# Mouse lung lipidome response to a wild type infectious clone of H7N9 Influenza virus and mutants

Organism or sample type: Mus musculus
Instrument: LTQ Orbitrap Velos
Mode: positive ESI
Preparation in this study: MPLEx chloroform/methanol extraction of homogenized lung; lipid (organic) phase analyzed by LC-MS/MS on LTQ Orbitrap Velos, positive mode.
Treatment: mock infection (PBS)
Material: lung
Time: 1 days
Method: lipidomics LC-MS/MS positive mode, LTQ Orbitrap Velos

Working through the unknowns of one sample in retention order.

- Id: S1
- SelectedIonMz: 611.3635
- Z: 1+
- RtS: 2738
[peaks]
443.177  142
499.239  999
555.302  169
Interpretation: Best ion formula, uncertain: C40H52O3P+. Class: Benzene and substituted derivatives.
Candidates for C40H51O3P [M+H]+, with the chance of each: CC(C)(C)c1ccc(OP(Oc2ccc(-c3ccccc3)cc2)Oc2ccc(C(C)(C)C)cc2C(C)(C)C)c(C(C)(C)C)c1 (in silico), p=0.10 | other, p=0.90
Peak assignments: m/z 443.177 C28H28O3P+ | m/z 499.239 C32H36O3P+ | m/z 555.302 C36H44O3P+ (loss of C4H8)

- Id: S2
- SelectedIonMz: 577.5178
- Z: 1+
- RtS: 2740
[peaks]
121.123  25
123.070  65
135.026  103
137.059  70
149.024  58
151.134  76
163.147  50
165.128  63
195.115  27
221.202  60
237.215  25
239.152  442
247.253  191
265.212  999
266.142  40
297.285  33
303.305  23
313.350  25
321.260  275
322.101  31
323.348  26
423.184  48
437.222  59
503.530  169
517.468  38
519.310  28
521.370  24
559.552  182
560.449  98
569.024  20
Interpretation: The ion is C37H69O4+. This scan alone may not settle the call.

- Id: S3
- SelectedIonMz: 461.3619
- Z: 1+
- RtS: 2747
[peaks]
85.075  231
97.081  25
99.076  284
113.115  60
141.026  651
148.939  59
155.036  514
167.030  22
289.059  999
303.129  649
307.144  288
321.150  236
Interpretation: Best ion formula, uncertain: C29H49O4+. Another ion of the same compound would help confirm this. Some main peaks are unassigned, so the spectrum may be mixed.

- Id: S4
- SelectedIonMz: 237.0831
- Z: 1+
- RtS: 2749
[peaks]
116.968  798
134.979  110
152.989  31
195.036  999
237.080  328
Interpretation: Reads as calcium adduct ion (CaC8H21O3S+).

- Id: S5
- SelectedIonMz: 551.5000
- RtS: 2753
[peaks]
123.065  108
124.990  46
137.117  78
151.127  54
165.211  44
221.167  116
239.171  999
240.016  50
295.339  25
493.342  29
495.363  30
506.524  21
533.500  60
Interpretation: The ion is C35H67O4+. This scan alone may not settle the call.

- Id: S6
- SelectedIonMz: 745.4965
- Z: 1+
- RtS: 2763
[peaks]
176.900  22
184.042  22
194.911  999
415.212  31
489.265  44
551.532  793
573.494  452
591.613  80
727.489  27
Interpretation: Best ion formula, uncertain: C38H75NaO10P+. This scan alone may not settle the call.

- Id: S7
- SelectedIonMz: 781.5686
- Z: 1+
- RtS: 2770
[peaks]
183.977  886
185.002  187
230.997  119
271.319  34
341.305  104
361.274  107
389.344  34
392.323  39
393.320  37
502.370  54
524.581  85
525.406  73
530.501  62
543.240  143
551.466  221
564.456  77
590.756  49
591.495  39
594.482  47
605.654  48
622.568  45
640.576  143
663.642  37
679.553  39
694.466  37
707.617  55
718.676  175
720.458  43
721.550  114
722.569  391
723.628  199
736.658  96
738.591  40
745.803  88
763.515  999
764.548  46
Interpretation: Best ion formula, uncertain: C40H82N2O10P+. This scan alone may not settle the call.
Peak assignments: m/z 341.305 C21H41O3+ | m/z 361.274 C23H37O3+ | m/z 551.466 C34H63O5+ | m/z 640.576 C39H79NO3P+ | m/z 721.550 C38H78N2O8P+ (loss of C2H4O2) | m/z 722.569 C39H81NO8P+ (loss of CHNO2)

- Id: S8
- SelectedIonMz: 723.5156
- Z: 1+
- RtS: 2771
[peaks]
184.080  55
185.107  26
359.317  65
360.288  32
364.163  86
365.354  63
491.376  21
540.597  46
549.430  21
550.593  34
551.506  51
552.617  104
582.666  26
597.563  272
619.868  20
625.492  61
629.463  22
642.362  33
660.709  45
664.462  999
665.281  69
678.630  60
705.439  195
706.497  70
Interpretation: Best ion formula, uncertain: C38H76O10P+. Another ion of the same compound would help confirm this.
